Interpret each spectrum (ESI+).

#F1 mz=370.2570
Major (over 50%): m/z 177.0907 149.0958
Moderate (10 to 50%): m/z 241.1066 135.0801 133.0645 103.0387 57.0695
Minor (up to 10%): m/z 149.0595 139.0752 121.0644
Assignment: C20H36NO5+; most likely C20H32O5 as [M+NH4]+. No structure assigned. Confidence 0.85. It comes off at 1110 s.
Ranked candidates for C20H32O5 [M+NH4]+: CC(C)(C)CC(C)(C)c1ccc(OCCOCCOCC(=O)O)cc1 (in silico) (0.13); CCCCCC(C)(C)c1ccc(OCCOCCOCC(=O)O)cc1 (0.10); 2-[2-[2-(4-octylphenoxy)ethoxy]ethoxy]acetic acid, CCCCCCCCc1ccc(OCCOCCOCC(=O)O)cc1 (0.03); none of these (0.74)
Peak assignments: 57.0695 = C4H9+; 103.0387 = C4H7O3+; 121.0644 = C8H9O+; 133.0645 = C9H9O+; 135.0801 = C9H11O+; 139.0752 = C8H11O2+; 149.0595 = C9H9O2+; 149.0958 = C10H13O+; 177.0907 = C11H13O2+; 241.1066 = C12H17O5+

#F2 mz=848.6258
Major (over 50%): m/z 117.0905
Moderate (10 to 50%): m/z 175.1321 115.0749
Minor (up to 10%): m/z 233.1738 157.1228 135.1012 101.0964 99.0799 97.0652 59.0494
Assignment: Likely CC(O)COC(C)COC(C)COC(C)COC(C)COC(C)COC(C)COC(C)COC(C)COC(C)COC(C)COC(C)COC(C)COC(C)CO (C42H86O15, [M+NH4]+). Likely class: Organooxygen compounds. Confidence 0.77. It comes off at 1119 s.
Ranked candidates for C42H86O15 [M+NH4]+: CC(O)COC(C)COC(C)COC(C)COC(C)COC(C)COC(C)COC(C)COC(C)COC(C)COC(C)COC(C)COC(C)COC(C)CO (0.77); none of these (0.23)
Peak assignments: 59.0494 = C3H7O+; 99.0799 = C6H11O+; 115.0749 = C6H11O2+; 117.0905 = C6H13O2+; 135.1012 = C6H15O3+; 175.1321 = C9H19O3+; 233.1738 = C12H25O4+

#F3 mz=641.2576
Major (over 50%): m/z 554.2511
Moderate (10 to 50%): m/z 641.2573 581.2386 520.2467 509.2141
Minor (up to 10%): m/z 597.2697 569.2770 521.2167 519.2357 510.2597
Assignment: Precursor loses C2H4O2 to 581.2386. Tentative formulas, best first: C35H37N4O8+ (score 0.28, explains 92%). It comes off at 1097 s.

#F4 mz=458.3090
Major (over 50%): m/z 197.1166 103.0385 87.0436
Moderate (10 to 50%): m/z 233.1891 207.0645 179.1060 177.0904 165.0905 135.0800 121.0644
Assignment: C24H44NO7+; most likely C24H40O7 as [M+NH4]+. No structure assigned. Confidence 0.82. It comes off at 1112 s.
Ranked candidates for C24H40O7 [M+NH4]+: CC(C)(C)CC(C)(C)c1ccc(OCCOCCOCCOCCOCC(=O)O)cc1 (in silico) (0.12); CCCCCC(C)(C)c1ccc(OCCOCCOCCOCCOCC(=O)O)cc1 (0.10); none of these (0.78)
Peak assignments: 87.0436 = C4H7O2+; 103.0385 = C4H7O3+; 121.0644 = C8H9O+; 135.0800 = C9H11O+; 165.0905 = C10H13O2+; 177.0904 = C11H13O2+; 179.1060 = C11H15O2+; 197.1166 = C11H17O3+; 207.0645 = C11H11O4+; 233.1891 = C16H25O+

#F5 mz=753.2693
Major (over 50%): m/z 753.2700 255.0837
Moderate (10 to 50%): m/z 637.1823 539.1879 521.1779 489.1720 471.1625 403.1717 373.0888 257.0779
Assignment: C37H46NaO15+; most likely C37H46O15 as [M+Na]+. No structure assigned. Confidence 0.82. It comes off at 1080 s.
Peak assignments: 255.0837 = C10H16NaO6+; 257.0779 = C13H14NaO4+; 373.0888 = C17H18NaO8+; 403.1717 = C20H28NaO7+; 489.1720 = C23H30NaO10+; 753.2700 = C37H46NaO15+ (precursor)

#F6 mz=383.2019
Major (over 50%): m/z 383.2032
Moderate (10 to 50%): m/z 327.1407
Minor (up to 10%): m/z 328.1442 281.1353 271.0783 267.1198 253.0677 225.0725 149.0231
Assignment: Likely Tributyl citrate, CCCCOC(=O)CC(O)(CC(=O)OCCCC)C(=O)OCCCC (C18H32O7, [M+Na]+). Likely class: Carboxylic acids and derivatives. Confidence 0.84. It comes off at 1132 s.
Ranked candidates for C18H32O7 [M+Na]+: Tributyl citrate, CCCCOC(=O)CC(O)(CC(=O)OCCCC)C(=O)OCCCC (0.84); tris(2-methylpropyl) 2-hydroxypropane-1,2,3-tricarboxylate, CC(C)COC(=O)CC(O)(CC(=O)OCC(C)C)C(=O)OCC(C)C (0.06); none of these (0.10)
Peak assignments: 267.1198 = C12H20NaO5+; 271.0783 = C10H16NaO7+; 281.1353 = C13H22NaO5+; 327.1407 = C14H24NaO7+ (loss of C4H8); 383.2032 = C18H32NaO7+ (precursor)

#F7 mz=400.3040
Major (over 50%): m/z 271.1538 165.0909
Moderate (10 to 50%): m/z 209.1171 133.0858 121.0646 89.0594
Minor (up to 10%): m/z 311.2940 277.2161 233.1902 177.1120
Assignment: Likely Triton X-45(n=4), CC(C)(C)CC(C)(C)c1ccc(OCCOCCOCCOCCO)cc1 (C22H38O5, [M+NH4]+). Likely class: Benzene and substituted derivatives. Confidence 0.79. It comes off at 1108 s.
Ranked candidates for C22H38O5 [M+NH4]+: Triton X-45(n=4), CC(C)(C)CC(C)(C)c1ccc(OCCOCCOCCOCCO)cc1 (0.79); none of these (0.21)
Peak assignments: 121.0646 = C8H9O+; 165.0909 = C10H13O2+; 209.1171 = C12H17O3+; 271.1538 = C14H23O5+ (piece *c1ccc(OCCOCCOCCOCCO)cc1); 311.2940 = C20H39O2+ (loss of C2H3NO3)

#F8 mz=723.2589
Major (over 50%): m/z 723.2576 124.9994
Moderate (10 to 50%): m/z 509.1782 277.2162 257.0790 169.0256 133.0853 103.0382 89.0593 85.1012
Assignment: By mass alone: 133.0853 C6H13O3+, 103.0382 C4H7O3+, 89.0593 C4H9O2+, 85.1012 C6H13+. It comes off at 1119 s.

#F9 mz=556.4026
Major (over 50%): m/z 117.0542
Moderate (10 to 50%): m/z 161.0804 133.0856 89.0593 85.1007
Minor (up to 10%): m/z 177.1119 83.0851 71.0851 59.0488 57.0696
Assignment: Tentatively CCCCCCCCCCOCCOCCOCCOCCOCCOCCOCCOCC(=O)OC or a related isomer (C27H54O10, [M+NH4]+). Likely class: Carboxylic acids and derivatives. Confidence 0.60. It comes off at 1127 s.
Ranked candidates for C27H54O10 [M+NH4]+: CCCCCCCCCCOCCOCCOCCOCCOCCOCCOCCOCC(=O)OC (0.60); none of these (0.40)
Peak assignments: 57.0696 = C4H9+; 59.0488 = C3H7O+; 71.0851 = C5H11+; 83.0851 = C6H11+; 85.1007 = C6H13+; 89.0593 = C4H9O2+; 117.0542 = C5H9O3+; 133.0856 = C6H13O3+; 161.0804 = C7H13O4+; 177.1119 = C8H17O4+

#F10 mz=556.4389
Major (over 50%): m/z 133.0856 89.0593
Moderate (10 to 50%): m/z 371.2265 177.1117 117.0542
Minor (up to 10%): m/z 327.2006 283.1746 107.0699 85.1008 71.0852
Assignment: Tentatively Octaethylene glycol monododecyl ether, CCCCCCCCCCCCOCCOCCOCCOCCOCCOCCOCCOCCO or a related isomer (C28H58O9, [M+NH4]+). Likely class: Organooxygen compounds. Confidence 0.55. It comes off at 1131 s.
Ranked candidates for C28H58O9 [M+NH4]+: Octaethylene glycol monododecyl ether, CCCCCCCCCCCCOCCOCCOCCOCCOCCOCCOCCOCCO (0.55); none of these (0.45)
Peak assignments: 85.1008 = C6H13+; 89.0593 = C4H9O2+; 107.0699 = C4H11O3+; 117.0542 = C5H9O3+; 133.0856 = C6H13O3+; 177.1117 = C8H17O4+; 283.1746 = C12H27O7+; 327.2006 = C14H31O8+; 371.2265 = C16H35O9+

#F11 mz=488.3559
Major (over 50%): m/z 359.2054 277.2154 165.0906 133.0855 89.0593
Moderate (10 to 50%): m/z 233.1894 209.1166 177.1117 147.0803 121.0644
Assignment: Likely CC(C)(C)CC(C)(C)c1ccc(OCCOCCOCCOCCOCCOCCO)cc1 (C26H46O7, [M+NH4]+). Likely class: Benzene and substituted derivatives. Confidence 0.71. It comes off at 1111 s.
Ranked candidates for C26H46O7 [M+NH4]+: CC(C)(C)CC(C)(C)c1ccc(OCCOCCOCCOCCOCCOCCO)cc1 (0.71); none of these (0.29)
Peak assignments: 121.0644 = C8H9O+; 147.0803 = C10H11O+; 165.0906 = C10H13O2+; 209.1166 = C12H17O3+; 233.1894 = C16H25O+ (piece *CCOc1ccc(C(C)(C)CC(C)(C)C)cc1); 359.2054 = C18H31O7+ (piece *c1ccc(OCCOCCOCCOCCOCCOCCO)cc1)

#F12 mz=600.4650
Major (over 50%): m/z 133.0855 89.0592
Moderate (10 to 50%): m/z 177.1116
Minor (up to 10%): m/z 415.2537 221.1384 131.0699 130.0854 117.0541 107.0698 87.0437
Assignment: Likely Polidocanol, CCCCCCCCCCCCOCCOCCOCCOCCOCCOCCOCCOCCOCCO or a close isomer (C30H62O10, [M+NH4]+). Likely class: Organooxygen compounds. Confidence 0.86. It comes off at 1135 s.
Ranked candidates for C30H62O10 [M+NH4]+: Polidocanol, CCCCCCCCCCCCOCCOCCOCCOCCOCCOCCOCCOCCOCCO (0.86); none of these (0.14)
Peak assignments: 87.0437 = C4H7O2+; 89.0592 = C4H9O2+; 107.0698 = C4H11O3+; 117.0541 = C5H9O3+; 133.0855 = C6H13O3+; 177.1116 = C8H17O4+; 415.2537 = C18H39O10+

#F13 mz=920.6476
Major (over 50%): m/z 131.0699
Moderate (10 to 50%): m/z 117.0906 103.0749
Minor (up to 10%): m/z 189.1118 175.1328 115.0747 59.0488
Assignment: Ion formula probably C45H94NO17+. Confidence 0.66. It comes off at 1140 s.
Ranked candidates for C45H90O17 [M+NH4]+: CC(O)COC(C)COC(C)COC(C)COC(C)COC(C)COC(C)COC(C)COC(C)COC(C)COC(C)COC(C)COC(C)COC(C)COC(C)C(=O)O (in silico) (0.12); CC(O)COC(C)COC(C)COC(C)COC(C)COC(C)COC(C)COC(C)COC(C)COC(C)COC(C)COC(C)COC(C)COC(C)COCCC(=O)O (0.05); none of these (0.83)
Peak assignments: 59.0488 = C3H7O+; 103.0749 = C5H11O2+; 117.0906 = C6H13O2+; 131.0699 = C6H11O3+

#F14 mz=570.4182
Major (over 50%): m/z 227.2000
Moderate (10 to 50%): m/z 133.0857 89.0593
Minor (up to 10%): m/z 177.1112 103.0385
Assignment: Likely CCCCCCCCCCCC(=O)OCCOCCOCCOCCOCCOCCOCCOCCO or a close isomer (C28H56O10, [M+NH4]+). Likely class: Fatty Acyls. Confidence 0.74. It comes off at 1138 s.
Ranked candidates for C28H56O10 [M+NH4]+: CCCCCCCCCCCC(=O)OCCOCCOCCOCCOCCOCCOCCOCCO (0.74); none of these (0.26)
Peak assignments: 89.0593 = C4H9O2+; 103.0385 = C4H7O3+; 133.0857 = C6H13O3+; 227.2000 = C14H27O2+

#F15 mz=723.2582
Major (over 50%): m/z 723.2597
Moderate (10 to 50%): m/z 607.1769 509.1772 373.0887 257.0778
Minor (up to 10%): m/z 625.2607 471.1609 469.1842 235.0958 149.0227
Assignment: C36H44NaO14+; most likely C36H44O14 as [M+Na]+. No structure assigned. Confidence 0.78. It comes off at 1094 s.
Peak assignments: 149.0227 = C8H5O3+; 235.0958 = C13H15O4+; 257.0778 = C13H14NaO4+; 373.0887 = C17H18NaO8+; 469.1842 = C26H29O8+; 471.1609 = C23H28NaO9+; 509.1772 = C26H30NaO9+; 607.1769 = C30H32NaO12+; 723.2597 = C36H44NaO14+ (precursor)

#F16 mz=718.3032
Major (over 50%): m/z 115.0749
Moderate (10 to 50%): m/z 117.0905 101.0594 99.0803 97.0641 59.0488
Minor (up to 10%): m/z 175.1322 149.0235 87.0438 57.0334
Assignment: By mass alone: 117.0905 C6H13O2+, 115.0749 C6H11O2+, 101.0594 C5H9O2+, 99.0803 C6H11O+, 97.0641 C6H9O+, 87.0438 C4H7O2+, 59.0488 C3H7O+, 57.0334 C3H5O+. It comes off at 1118 s.

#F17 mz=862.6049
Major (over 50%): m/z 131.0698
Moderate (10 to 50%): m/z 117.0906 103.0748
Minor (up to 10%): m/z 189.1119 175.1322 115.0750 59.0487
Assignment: Ion formula probably C42H88NO16+. Confidence 0.57. It comes off at 1117 s.
Ranked candidates for C42H84O16 [M+NH4]+: CC(O)COC(C)COC(C)COC(C)COC(C)COC(C)COC(C)COC(C)COC(C)COC(C)COC(C)COC(C)COC(C)COC(C)C(=O)O (in silico) (0.08); CC(O)COC(C)COC(C)COC(C)COC(C)COC(C)COC(C)COC(C)COC(C)COC(C)COC(C)COC(C)COC(C)COCCC(=O)O (0.05); none of these (0.87)
Peak assignments: 59.0487 = C3H7O+; 103.0748 = C5H11O2+; 117.0906 = C6H13O2+; 131.0698 = C6H11O3+

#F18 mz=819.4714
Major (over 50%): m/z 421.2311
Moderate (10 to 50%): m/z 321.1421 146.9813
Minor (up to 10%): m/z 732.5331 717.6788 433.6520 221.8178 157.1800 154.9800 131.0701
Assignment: The ion is C36H78NaO14P2+. A better scan would help confirm this. Confidence 0.97. It comes off at 1117 s.
Peak assignments: 131.0701 = C6H11O3+; 321.1421 = C12H27NaO6P+; 421.2311 = C18H39NaO7P+

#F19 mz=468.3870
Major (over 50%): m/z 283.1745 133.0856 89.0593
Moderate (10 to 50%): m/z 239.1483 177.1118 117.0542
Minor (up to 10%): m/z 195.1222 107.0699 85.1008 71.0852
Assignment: C24H54NO7+; most likely C24H50O7 as [M+NH4]+. No structure assigned. Likely class: Organooxygen compounds. Confidence 0.83. It comes off at 1133 s.
Ranked candidates for C24H50O7 [M+NH4]+: Hexaethylene glycol monododecyl ether, CCCCCCCCCCCCOCCOCCOCCOCCOCCOCCO (0.38); CCCCCCCCCCC(C)OCCOCCOCCOCCOCCOCCO (in silico) (0.05); none of these (0.57)
Peak assignments: 71.0852 = C5H11+; 85.1008 = C6H13+; 107.0699 = C4H11O3+; 117.0542 = C5H9O3+; 195.1222 = C8H19O5+; 239.1483 = C10H23O6+; 283.1745 = C12H27O7+

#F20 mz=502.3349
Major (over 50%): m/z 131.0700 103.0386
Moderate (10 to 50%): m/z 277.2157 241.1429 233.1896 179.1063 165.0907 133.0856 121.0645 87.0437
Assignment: [M+NH4]+ of C26H44O8; best candidate, uncertain: CC(C)(C)CC(C)(C)c1ccc(OCCOCCOCCOCCOCCOCC(=O)O)cc1. Confidence 0.59. It comes off at 1112 s.
Ranked candidates for C26H44O8 [M+NH4]+: CC(C)(C)CC(C)(C)c1ccc(OCCOCCOCCOCCOCCOCC(=O)O)cc1 (0.59); CCCCCCCCc1ccc(OCCOCCOCCOCCOCCOCC(=O)O)cc1 (0.12); CCCCCC(C)(C)c1ccc(OCCOCCOCCOCCOCCOCC(=O)O)cc1 (0.03); none of these (0.26)
Peak assignments: 87.0437 = C4H7O2+; 103.0386 = C4H7O3+; 121.0645 = C8H9O+; 131.0700 = C6H11O3+; 133.0856 = C6H13O3+; 165.0907 = C10H13O2+; 179.1063 = C11H15O2+; 233.1896 = C16H25O+; 241.1429 = C13H21O4+; 277.2157 = C18H29O2+

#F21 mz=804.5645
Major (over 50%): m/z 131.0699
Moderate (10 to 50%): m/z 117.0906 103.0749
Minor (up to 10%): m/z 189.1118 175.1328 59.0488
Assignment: C39H82NO15+; most likely C39H78O15 as [M+NH4]+. No structure assigned. Confidence 0.77. It comes off at 1087 s.
Ranked candidates for C39H78O15 [M+NH4]+: CC(O)COC(C)COC(C)COC(C)COC(C)COC(C)COC(C)COC(C)COC(C)COC(C)COC(C)COC(C)COC(C)C(=O)O (in silico) (0.07); CC(O)COC(C)COC(C)COC(C)COC(C)COC(C)COC(C)COC(C)COC(C)COC(C)COC(C)COC(C)COCCC(=O)O (0.06); none of these (0.87)
Peak assignments: 59.0488 = C3H7O+; 103.0749 = C5H11O2+; 117.0906 = C6H13O2+; 131.0699 = C6H11O3+

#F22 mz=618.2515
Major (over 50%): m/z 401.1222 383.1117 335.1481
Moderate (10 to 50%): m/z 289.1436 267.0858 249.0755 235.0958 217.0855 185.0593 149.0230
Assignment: C31H40NO12+; most likely C31H36O12 as [M+NH4]+. No structure assigned. Confidence 0.87. It comes off at 1084 s.
Peak assignments: 149.0230 = C8H5O3+; 185.0593 = C12H9O2+; 217.0855 = C13H13O3+; 235.0958 = C13H15O4+; 249.0755 = C13H13O5+; 267.0858 = C13H15O6+; 335.1481 = C18H23O6+; 383.1117 = C21H19O7+; 401.1222 = C21H21O8+

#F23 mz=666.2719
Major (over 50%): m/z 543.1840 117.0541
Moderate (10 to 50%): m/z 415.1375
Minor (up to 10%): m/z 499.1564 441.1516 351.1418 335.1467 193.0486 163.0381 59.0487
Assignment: C32H44NO14+; most likely C32H40O14 as [M+NH4]+. No structure assigned. Confidence 0.75. It comes off at 1105 s.
Peak assignments: 59.0487 = C3H7O+; 117.0541 = C5H9O3+; 193.0486 = C10H9O4+; 335.1467 = C18H23O6+; 351.1418 = C18H23O7+; 415.1375 = C22H23O8+; 441.1516 = C24H25O8+

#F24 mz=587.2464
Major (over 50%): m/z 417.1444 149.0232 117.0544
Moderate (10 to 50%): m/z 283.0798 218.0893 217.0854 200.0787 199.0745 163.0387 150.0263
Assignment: Ion formula probably C31H39O11+. A better scan would help confirm this. It comes off at 1099 s.

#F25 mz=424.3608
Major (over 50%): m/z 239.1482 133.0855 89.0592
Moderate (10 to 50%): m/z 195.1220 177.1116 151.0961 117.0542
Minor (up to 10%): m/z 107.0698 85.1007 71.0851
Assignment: Likely Laureth-5, CCCCCCCCCCCCOCCOCCOCCOCCOCCO or a close isomer (C22H46O6, [M+NH4]+). Likely class: Organooxygen compounds. Confidence 0.76. It comes off at 1137 s.
Ranked candidates for C22H46O6 [M+NH4]+: Laureth-5, CCCCCCCCCCCCOCCOCCOCCOCCOCCO (0.48); CCCCCCCCCCC(C)OCCOCCOCCOCCOCCO (0.17); CCCCCCCCCC(CC)OCCOCCOCCOCCOCCO (0.09); CCCCCCCC(CCCC)OCCOCCOCCOCCOCCO (0.04); none of these (0.22)
Peak assignments: 71.0851 = C5H11+; 85.1007 = C6H13+; 107.0698 = C4H11O3+; 117.0542 = C5H9O3+; 151.0961 = C6H15O4+; 195.1220 = C8H19O5+; 239.1482 = C10H23O6+

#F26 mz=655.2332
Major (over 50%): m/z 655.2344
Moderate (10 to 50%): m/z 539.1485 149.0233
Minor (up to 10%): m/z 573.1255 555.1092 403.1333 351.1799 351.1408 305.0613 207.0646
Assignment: Ion formula probably C32H40NaO13+. It comes off at 1086 s.

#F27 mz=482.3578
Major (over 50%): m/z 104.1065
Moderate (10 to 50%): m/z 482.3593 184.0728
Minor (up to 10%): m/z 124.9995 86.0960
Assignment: Likely the lipid LPC O-16:0 (C24H52NO6P, [M+H]+). Confidence 0.84. It comes off at 1094 s.
Peak assignments: 86.0960 = C5H12N+; 104.1065 = C5H14NO+; 124.9995 = C2H6O4P+; 184.0728 = C5H15NO4P+; 482.3593 = C24H53NO6P+ (precursor)

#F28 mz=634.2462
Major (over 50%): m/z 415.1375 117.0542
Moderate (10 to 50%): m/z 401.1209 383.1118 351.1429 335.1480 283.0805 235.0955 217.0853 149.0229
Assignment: C31H40NO13+; most likely C31H36O13 as [M+NH4]+. No structure assigned. Confidence 0.90. It comes off at 1088 s.
Peak assignments: 117.0542 = C5H9O3+; 149.0229 = C8H5O3+; 217.0853 = C13H13O3+; 235.0955 = C13H15O4+; 283.0805 = C13H15O7+; 335.1480 = C18H23O6+; 351.1429 = C18H23O7+; 383.1118 = C21H19O7+; 401.1209 = C21H21O8+; 415.1375 = C22H23O8+

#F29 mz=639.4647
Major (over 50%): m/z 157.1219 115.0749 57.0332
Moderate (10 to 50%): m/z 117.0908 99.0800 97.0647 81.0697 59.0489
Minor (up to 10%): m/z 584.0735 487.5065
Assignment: Ion formula probably C33H67O11+. Likely class: Organooxygen compounds. Confidence 0.66. It comes off at 1138 s.
Ranked candidates: PPG (11), CC(O)COC(C)COC(C)COC(C)COC(C)COC(C)COC(C)COC(C)COC(C)COC(C)COC(C)CO as [M+H-H2O]+ (0.08); C=CCOCC(C)OCC(C)OCC(C)OCC(C)OCC(C)OCC(C)OCC(C)OCC(C)OCC(C)OCC(C)O as [M+H]+ (in silico) (0.06); C=CCOC(C)COC(C)COC(C)COC(C)COC(C)COC(C)COC(C)COC(C)COC(C)COC(C)CO as [M+H]+ (in silico) (0.06); none of these (0.80)
Peak assignments: 57.0332 = C3H5O+; 59.0489 = C3H7O+; 81.0697 = C6H9+; 97.0647 = C6H9O+; 99.0800 = C6H11O+; 115.0749 = C6H11O2+; 117.0908 = C6H13O2+; 157.1219 = C9H17O2+

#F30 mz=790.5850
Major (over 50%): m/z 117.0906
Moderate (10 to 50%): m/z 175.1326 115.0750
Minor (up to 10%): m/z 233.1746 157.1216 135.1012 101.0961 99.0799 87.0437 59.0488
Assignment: Likely CC(O)COC(C)COC(C)COC(C)COC(C)COC(C)COC(C)COC(C)COC(C)COC(C)COC(C)COC(C)COC(C)CO (C39H80O14, [M+NH4]+). Likely class: Organooxygen compounds. Confidence 0.75. It comes off at 1085 s.
Ranked candidates for C39H80O14 [M+NH4]+: CC(O)COC(C)COC(C)COC(C)COC(C)COC(C)COC(C)COC(C)COC(C)COC(C)COC(C)COC(C)COC(C)CO (0.75); none of these (0.25)
Peak assignments: 59.0488 = C3H7O+; 99.0799 = C6H11O+; 115.0750 = C6H11O2+; 117.0906 = C6H13O2+; 135.1012 = C6H15O3+; 175.1326 = C9H19O3+; 233.1746 = C12H25O4+

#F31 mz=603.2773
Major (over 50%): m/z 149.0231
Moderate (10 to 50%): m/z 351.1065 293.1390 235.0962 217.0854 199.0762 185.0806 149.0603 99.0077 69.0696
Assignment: Ion formula probably C32H43O11+. Confidence 0.53. It comes off at 1091 s.
Peak assignments: 69.0696 = C5H9+; 99.0077 = C4H3O3+; 149.0231 = C8H5O3+; 185.0806 = C9H13O4+; 217.0854 = C13H13O3+; 235.0962 = C13H15O4+; 351.1065 = C17H19O8+

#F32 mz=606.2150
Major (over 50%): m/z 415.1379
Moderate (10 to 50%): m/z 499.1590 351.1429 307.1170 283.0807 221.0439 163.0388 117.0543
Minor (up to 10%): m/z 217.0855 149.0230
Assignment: C29H36NO13+; most likely C29H32O13 as [M+NH4]+. No structure assigned. Confidence 0.86. It comes off at 1099 s.
Peak assignments: 117.0543 = C5H9O3+; 149.0230 = C8H5O3+; 163.0388 = C9H7O3+; 217.0855 = C13H13O3+; 221.0439 = C11H9O5+; 283.0807 = C13H15O7+; 307.1170 = C16H19O6+; 351.1429 = C18H23O7+; 415.1379 = C22H23O8+; 499.1590 = C26H27O10+

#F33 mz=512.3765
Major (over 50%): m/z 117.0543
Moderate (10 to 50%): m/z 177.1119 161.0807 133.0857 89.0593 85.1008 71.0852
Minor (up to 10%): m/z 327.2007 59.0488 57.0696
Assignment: Likely CCCCCCCCCCOCCOCCOCCOCCOCCOCCOCC(=O)OC or a close isomer (C25H50O9, [M+NH4]+). Likely class: Carboxylic acids and derivatives. Confidence 0.73. It comes off at 1130 s.
Ranked candidates for C25H50O9 [M+NH4]+: CCCCCCCCCCOCCOCCOCCOCCOCCOCCOCC(=O)OC (0.73); none of these (0.27)
Peak assignments: 57.0696 = C4H9+; 59.0488 = C3H7O+; 71.0852 = C5H11+; 85.1008 = C6H13+; 89.0593 = C4H9O2+; 117.0543 = C5H9O3+; 133.0857 = C6H13O3+; 161.0807 = C7H13O4+; 177.1119 = C8H17O4+; 327.2007 = C14H31O8+

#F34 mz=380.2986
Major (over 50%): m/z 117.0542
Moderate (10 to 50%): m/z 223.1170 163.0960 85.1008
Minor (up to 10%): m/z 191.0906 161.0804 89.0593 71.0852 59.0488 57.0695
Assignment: Tentatively methyl 2-[2-[2-(2-decoxyethoxy)ethoxy]ethoxy]acetate, CCCCCCCCCCOCCOCCOCCOCC(=O)OC or a related isomer (C19H38O6, [M+NH4]+). Confidence 0.52. It comes off at 1143 s.
Ranked candidates for C19H38O6 [M+NH4]+: methyl 2-[2-[2-(2-decoxyethoxy)ethoxy]ethoxy]acetate, CCCCCCCCCCOCCOCCOCCOCC(=O)OC (0.52); none of these (0.48)
Peak assignments: 71.0852 = C5H11+; 85.1008 = C6H13+; 117.0542 = C5H9O3+; 161.0804 = C7H13O4+; 163.0960 = C7H15O4+; 223.1170 = C9H19O6+

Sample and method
Source given for the study: environmental samples
Acquired on: LTQ Orbitrap Elite
Run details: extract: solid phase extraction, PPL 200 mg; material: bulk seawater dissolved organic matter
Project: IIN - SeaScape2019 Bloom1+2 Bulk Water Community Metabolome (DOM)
